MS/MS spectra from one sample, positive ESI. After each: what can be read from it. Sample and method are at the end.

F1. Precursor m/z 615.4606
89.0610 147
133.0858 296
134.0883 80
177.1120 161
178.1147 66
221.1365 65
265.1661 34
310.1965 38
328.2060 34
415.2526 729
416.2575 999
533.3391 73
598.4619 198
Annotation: The ion is C36H64NaO6+. Another ion of the same compound would help confirm this. Retention time: 1.9 min.

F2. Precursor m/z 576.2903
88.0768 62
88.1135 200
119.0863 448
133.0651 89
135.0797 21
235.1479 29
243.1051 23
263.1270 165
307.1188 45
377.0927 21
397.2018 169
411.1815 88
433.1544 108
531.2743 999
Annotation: By mass alone: 119.0863 C9H11+, 88.0768 C4H10NO+. Retention time: 2.1 min.

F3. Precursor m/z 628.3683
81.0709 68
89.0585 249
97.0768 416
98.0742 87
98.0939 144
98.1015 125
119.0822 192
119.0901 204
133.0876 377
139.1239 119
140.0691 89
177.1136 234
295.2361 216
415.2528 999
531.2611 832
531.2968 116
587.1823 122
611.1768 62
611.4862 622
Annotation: By mass alone: 139.1239 C8H15N2+, 97.0768 C5H9N2+, 81.0709 C6H9+. Retention time: 2.1 min.

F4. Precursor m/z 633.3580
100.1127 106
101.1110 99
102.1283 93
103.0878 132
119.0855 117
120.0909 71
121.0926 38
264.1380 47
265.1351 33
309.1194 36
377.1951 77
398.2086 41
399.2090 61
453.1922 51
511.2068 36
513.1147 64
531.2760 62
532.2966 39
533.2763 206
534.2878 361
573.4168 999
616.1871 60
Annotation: By mass alone: 119.0855 C9H11+, 103.0878 C4H11N2O+, 102.1283 C6H16N+, 100.1127 C6H14N+. Retention time: 2.2 min.

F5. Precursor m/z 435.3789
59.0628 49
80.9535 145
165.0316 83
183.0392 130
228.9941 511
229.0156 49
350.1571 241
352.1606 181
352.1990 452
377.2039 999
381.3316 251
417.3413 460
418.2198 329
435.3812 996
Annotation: The ion is C23H51N2O5+. Another ion of the same compound would help confirm this. Retention time: 2.2 min.

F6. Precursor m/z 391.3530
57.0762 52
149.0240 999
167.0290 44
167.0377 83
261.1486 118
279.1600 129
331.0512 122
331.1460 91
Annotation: The ion is C21H47N2O4+. Another ion of the same compound would help confirm this. Retention time: 2.3 min.

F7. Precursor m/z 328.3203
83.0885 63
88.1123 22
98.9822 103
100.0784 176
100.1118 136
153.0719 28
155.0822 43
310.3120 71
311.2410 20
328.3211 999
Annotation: Ion formula probably C20H42NO2+. Retention time: 2.3 min.

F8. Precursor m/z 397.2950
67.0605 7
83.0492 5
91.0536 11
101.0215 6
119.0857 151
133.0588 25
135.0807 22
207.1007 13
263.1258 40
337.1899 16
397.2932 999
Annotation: C21H42NaO5+; most likely C21H42O5 as [M+Na]+. No structure assigned. Another ion of the same compound would help confirm this. Retention time: 2.5 min.
Peaks: 397.2932 C21H42NaO5+ (precursor); 135.0807 C9H11O+; 119.0857 C9H11+; 91.0536 C7H7+

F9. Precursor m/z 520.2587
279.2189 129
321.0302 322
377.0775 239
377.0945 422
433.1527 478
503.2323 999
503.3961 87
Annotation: Precursor loses NH3 to 503.2323. Retention time: 2.5 min.

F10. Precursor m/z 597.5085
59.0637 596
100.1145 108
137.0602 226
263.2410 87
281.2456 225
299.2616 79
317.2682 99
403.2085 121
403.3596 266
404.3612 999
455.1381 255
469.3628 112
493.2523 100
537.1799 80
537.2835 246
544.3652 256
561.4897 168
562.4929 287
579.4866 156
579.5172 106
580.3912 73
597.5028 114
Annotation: Ion formula probably C36H69O6+. This scan alone may not settle the call. Retention time: 2.8 min.

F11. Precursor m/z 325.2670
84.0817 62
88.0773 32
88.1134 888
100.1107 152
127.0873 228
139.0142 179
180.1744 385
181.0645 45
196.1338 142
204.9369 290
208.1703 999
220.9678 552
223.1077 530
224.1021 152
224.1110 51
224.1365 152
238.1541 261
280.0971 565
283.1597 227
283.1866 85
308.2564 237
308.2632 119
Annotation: By mass alone: 84.0817 C5H10N+. Retention time: 2.9 min.

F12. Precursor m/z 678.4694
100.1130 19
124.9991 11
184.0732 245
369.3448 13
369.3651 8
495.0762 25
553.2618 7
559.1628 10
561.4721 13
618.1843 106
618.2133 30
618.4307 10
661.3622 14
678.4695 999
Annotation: C35H69NO9P+; most likely C35H68NO9P as [M+H]+. No structure assigned. Retention time: 2.9 min.
Peaks: 678.4695 C35H69NO9P+ (precursor); 184.0732 C5H15NO4P+; 124.9991 C2H6O4P+; 100.1130 C6H14N+

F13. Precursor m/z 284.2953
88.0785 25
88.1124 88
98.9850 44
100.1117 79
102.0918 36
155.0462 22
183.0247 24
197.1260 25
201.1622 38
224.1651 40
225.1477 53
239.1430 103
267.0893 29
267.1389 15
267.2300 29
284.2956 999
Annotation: C18H38NO+; most likely C18H37NO as [M+H]+. No structure assigned. Retention time: 3.0 min.

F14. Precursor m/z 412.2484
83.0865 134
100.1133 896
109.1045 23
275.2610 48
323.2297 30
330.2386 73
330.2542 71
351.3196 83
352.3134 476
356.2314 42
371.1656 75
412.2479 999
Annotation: By mass alone: 100.1133 C6H14N+, 83.0865 C6H11+. Retention time: 3.1 min.

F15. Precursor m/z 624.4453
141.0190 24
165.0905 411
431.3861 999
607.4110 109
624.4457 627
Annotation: The ion is C35H62NO8+. This scan alone may not settle the call. Retention time: 3.1 min.

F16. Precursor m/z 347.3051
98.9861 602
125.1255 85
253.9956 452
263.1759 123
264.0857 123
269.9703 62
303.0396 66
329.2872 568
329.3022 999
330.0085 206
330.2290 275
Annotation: Ion formula probably C20H44O2P+. This scan alone may not settle the call. Retention time: 3.2 min.

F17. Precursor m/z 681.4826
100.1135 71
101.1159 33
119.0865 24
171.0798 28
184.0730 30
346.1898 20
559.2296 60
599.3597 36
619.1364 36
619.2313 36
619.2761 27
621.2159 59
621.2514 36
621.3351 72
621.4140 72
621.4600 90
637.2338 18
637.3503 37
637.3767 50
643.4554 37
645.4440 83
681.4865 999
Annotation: Precursor loses C2H4O2 to 621.4600. By mass alone: 119.0865 C9H11+. Retention time: 3.3 min.

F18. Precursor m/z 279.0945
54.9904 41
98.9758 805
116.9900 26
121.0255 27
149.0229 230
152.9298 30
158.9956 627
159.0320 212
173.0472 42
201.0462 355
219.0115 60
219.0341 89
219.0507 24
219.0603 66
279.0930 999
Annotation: The ion is C18H16OP+. Much of the strong signal is not assigned to this ion. Retention time: 3.3 min.

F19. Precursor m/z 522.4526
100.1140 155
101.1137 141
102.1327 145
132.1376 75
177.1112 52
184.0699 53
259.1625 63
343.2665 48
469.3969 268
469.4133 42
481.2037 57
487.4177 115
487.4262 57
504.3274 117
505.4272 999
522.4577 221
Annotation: Ion formula probably C32H60NO4+. This scan alone may not settle the call. Retention time: 3.3 min.
Peaks: 522.4577 C32H60NO4+ (precursor); 505.4272 C32H57O4+ (loss of NH3); 487.4177 C32H55O3+ (loss of H2O + NH3)

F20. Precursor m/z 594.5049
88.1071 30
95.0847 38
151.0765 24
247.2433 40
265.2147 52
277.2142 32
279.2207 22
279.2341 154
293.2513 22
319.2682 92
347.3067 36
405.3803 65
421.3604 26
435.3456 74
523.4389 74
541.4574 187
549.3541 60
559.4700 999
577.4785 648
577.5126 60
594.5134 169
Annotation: Precursor loses NH3 to 577.4785, H2O + NH3 to 559.4700. Ranked ion formulas (unconfirmed): C31H68N3O7+, score 0.09. Retention time: 3.4 min.

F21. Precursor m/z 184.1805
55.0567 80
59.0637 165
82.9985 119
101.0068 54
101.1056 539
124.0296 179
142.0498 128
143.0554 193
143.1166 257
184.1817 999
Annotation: Ion formula probably C10H22N3+. Another ion of the same compound would help confirm this. Much of the strong signal is not assigned to this ion. Retention time: 3.4 min.

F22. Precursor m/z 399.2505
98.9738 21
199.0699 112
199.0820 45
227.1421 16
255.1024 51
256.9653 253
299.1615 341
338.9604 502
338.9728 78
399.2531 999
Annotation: The ion is C18H40O7P+. This scan alone may not settle the call. Retention time: 3.4 min.

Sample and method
Organism or sample type: Homo sapiens
Study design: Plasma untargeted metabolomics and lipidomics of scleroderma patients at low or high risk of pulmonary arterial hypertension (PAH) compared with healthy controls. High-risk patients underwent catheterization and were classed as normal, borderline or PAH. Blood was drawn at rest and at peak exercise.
Material: plasma
Method: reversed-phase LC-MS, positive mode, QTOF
Clinical group: scleroderma, high risk, normal pulmonary pressures
Treatment: rest
Title: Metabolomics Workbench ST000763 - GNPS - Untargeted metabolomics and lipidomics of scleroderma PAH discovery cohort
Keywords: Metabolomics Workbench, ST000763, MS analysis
